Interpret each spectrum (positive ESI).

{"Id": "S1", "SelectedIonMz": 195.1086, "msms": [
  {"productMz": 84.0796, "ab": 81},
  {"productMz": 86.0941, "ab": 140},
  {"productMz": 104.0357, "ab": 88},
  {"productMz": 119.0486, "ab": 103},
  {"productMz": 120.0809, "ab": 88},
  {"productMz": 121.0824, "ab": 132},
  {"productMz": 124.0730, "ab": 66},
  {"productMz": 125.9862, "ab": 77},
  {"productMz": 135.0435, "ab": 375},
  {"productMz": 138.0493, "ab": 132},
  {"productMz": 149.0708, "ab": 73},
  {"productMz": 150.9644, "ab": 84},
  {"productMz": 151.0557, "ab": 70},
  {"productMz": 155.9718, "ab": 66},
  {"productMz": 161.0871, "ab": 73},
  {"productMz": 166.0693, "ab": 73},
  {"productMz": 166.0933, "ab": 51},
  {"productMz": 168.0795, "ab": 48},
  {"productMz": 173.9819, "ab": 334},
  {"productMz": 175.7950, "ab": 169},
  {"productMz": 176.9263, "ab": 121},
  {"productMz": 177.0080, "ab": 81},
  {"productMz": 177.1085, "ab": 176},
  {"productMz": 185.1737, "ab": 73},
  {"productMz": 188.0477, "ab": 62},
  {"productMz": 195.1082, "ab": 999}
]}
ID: Ion formula C8H16N2NaO2+; adduct and structure open. Another ion of the same compound would help confirm this. Retention time: 95 s.

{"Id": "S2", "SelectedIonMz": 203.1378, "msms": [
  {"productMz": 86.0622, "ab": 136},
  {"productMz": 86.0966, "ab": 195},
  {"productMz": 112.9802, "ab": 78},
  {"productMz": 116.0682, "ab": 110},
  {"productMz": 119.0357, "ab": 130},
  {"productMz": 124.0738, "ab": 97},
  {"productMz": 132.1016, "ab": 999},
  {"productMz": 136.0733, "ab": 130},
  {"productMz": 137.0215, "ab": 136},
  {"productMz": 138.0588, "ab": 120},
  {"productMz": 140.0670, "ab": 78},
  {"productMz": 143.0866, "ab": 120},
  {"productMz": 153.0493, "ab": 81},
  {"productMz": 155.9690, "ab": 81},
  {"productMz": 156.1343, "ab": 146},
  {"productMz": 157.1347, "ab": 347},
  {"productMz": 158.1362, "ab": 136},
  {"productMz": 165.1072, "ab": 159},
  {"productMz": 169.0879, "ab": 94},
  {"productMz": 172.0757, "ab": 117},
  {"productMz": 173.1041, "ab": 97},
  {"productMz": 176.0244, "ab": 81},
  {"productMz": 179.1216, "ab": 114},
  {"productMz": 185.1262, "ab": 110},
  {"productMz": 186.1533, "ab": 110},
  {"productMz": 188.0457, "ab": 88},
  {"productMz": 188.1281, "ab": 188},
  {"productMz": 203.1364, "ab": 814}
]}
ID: C9H19N2O3+; most likely C9H18N2O3 as [M+H]+. No structure assigned. Retention time: 95 s.

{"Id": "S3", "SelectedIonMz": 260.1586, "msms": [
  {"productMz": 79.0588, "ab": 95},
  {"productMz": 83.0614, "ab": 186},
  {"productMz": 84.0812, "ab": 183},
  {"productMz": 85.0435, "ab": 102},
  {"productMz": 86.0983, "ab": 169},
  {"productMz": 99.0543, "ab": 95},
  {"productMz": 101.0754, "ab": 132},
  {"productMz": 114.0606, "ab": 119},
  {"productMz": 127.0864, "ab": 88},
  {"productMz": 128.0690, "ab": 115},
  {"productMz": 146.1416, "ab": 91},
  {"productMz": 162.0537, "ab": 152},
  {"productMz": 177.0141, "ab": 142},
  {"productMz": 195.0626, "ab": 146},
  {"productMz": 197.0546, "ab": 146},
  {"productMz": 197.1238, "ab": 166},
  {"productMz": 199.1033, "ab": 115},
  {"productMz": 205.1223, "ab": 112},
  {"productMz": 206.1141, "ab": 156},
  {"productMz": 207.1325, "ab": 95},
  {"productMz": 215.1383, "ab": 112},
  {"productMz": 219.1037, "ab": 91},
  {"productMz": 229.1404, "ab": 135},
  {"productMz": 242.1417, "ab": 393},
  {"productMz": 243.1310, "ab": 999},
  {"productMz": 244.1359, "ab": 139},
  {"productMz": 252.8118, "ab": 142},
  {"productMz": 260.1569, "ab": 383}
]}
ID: Best ion formula, uncertain: C11H22N3O4+. A better scan would help confirm this. Retention time: 96 s.

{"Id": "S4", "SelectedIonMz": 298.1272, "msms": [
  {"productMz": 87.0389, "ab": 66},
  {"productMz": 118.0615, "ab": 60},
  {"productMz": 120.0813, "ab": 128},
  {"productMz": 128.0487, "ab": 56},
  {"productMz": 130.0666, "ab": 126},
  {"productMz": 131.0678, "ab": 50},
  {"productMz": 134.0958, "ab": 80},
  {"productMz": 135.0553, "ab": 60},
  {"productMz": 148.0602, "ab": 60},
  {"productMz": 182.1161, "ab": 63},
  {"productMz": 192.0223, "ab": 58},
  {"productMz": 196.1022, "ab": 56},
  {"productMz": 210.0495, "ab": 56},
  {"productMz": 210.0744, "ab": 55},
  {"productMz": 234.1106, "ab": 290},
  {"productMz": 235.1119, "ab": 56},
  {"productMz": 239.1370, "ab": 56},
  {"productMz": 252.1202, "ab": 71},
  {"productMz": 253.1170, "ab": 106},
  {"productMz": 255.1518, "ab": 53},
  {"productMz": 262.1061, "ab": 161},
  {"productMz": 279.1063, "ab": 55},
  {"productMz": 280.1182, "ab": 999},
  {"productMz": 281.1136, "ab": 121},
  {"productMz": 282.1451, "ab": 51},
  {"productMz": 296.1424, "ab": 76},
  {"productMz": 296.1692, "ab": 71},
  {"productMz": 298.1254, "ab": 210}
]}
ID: Best ion formula, uncertain: C14H20NO6+. Confidence 0.83. Retention time: 97 s.
Assigned peaks: 298.1254: C14H20NO6+ (precursor); 280.1182: C14H18NO5+ (H2O lost); 262.1061: C14H16NO4+ (2 H2O lost); 252.1202: C13H18NO4+ (CH2O2 lost); 234.1106: C13H16NO3+ (CH2O2 + H2O lost); 210.0744: C10H12NO4+ (C4H8O2 lost); 182.1161: C10H16NO2+; 148.0602: C5H10NO4+; 134.0958: C9H12N+; 128.0487: C9H6N+; 120.0813: C8H10N+
Possible structures for C14H19NO6 [M+H]+ (probability): COc1ccc(C=NC2C(O)OC(CO)C(O)C2O)cc1: 0.14; not listed: 0.86

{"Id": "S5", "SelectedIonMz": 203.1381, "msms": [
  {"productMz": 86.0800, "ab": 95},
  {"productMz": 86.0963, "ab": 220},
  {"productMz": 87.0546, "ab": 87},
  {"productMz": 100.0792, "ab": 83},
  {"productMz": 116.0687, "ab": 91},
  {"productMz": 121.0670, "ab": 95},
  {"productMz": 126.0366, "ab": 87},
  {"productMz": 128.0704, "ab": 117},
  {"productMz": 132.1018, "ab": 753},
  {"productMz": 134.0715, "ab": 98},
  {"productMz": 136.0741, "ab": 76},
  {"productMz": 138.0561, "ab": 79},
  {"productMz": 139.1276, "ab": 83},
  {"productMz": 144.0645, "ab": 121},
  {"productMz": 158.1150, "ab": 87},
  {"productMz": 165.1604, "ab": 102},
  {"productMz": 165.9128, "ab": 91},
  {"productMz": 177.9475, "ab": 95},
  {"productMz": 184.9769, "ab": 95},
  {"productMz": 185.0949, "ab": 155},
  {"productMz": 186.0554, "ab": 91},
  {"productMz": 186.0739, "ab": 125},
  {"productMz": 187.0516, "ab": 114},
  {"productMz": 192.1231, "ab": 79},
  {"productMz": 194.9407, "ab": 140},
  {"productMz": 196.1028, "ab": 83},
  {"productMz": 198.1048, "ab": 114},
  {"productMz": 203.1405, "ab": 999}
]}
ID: Mass differences fit C3H9N to 144.0645. By mass alone: 116.0687 C5H10NO2+, 87.0546 C3H7N2O+, 86.0963 C5H12N+. Possible markers: 86.0963 (leucine or isoleucine immonium). Formula candidates: C9H19N2O3+ (41% of fragment height). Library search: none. Retention time: 97 s.

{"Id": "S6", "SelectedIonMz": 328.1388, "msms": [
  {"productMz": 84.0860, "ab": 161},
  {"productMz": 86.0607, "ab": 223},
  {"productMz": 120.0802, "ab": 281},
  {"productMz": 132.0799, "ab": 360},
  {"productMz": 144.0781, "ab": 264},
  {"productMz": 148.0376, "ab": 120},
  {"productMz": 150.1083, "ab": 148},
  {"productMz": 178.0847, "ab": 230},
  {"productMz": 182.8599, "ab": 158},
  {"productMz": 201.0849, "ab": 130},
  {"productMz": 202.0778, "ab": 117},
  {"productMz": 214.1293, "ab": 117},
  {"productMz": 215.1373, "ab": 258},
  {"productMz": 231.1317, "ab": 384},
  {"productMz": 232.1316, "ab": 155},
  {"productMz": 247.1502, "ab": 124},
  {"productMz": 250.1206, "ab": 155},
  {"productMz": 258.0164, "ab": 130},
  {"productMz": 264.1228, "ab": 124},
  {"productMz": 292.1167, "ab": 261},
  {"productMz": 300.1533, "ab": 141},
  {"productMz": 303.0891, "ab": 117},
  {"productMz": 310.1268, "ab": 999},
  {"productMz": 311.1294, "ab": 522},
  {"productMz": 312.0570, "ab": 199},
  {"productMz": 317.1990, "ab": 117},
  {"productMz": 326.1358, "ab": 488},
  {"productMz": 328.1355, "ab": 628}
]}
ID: Best ion formula, uncertain: C15H22NO7+. A better scan would help confirm this. Retention time: 97 s.

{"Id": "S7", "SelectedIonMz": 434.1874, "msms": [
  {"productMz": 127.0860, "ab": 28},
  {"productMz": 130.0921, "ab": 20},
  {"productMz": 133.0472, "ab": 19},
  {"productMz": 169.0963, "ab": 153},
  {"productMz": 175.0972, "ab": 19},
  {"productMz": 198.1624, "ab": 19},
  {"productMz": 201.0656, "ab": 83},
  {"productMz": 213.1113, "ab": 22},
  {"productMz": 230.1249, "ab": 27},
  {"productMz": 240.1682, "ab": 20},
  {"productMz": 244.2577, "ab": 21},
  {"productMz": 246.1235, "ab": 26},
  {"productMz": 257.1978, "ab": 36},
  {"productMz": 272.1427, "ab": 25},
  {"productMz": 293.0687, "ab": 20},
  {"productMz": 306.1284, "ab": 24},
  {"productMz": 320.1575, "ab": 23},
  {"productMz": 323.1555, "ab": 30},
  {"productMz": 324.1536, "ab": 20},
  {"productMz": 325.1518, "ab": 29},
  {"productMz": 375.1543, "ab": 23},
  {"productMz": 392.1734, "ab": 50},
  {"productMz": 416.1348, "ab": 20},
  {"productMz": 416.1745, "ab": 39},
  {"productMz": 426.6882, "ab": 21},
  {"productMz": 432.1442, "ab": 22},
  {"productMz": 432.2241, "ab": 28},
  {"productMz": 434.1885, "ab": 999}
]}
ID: Mass differences fit H2O to 416.1745. Formula candidates: C19H29N3NaO7+ (80% of fragment height). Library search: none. Retention time: 98 s.

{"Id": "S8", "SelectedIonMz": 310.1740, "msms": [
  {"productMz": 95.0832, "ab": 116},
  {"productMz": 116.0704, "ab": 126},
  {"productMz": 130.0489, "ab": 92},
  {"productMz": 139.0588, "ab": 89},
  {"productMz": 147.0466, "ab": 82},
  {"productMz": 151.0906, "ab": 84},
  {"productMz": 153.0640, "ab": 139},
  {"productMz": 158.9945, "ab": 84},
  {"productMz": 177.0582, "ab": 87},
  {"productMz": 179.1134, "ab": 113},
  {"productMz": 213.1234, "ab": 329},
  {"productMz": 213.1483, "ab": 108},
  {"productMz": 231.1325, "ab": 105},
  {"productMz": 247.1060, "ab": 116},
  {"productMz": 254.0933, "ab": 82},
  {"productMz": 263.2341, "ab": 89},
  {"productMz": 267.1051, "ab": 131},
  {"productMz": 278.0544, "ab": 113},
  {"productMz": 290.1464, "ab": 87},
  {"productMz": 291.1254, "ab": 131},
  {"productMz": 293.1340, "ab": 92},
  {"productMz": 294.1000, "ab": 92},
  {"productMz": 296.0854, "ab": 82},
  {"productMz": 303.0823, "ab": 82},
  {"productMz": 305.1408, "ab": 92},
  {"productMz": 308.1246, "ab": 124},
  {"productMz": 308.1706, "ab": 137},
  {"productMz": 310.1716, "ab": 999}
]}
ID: Ion formula C15H24N3O4+; adduct and structure open. A better scan would help confirm this. Retention time: 98 s.

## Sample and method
Sample origin: Mus musculus
MS platform: maXis
Preparation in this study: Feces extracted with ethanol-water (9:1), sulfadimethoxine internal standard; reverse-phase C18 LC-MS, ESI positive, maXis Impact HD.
Sample metadata: genotype: Iga knockout; antibiotics: none; strain: C57Bl/6; extract: ethanol-water (9:1); time: 2 months; health: no IgA; material: feces; method: reverse phase C18, ESI positive, maXis Impact HD; treatment: normal chow diet
Dataset: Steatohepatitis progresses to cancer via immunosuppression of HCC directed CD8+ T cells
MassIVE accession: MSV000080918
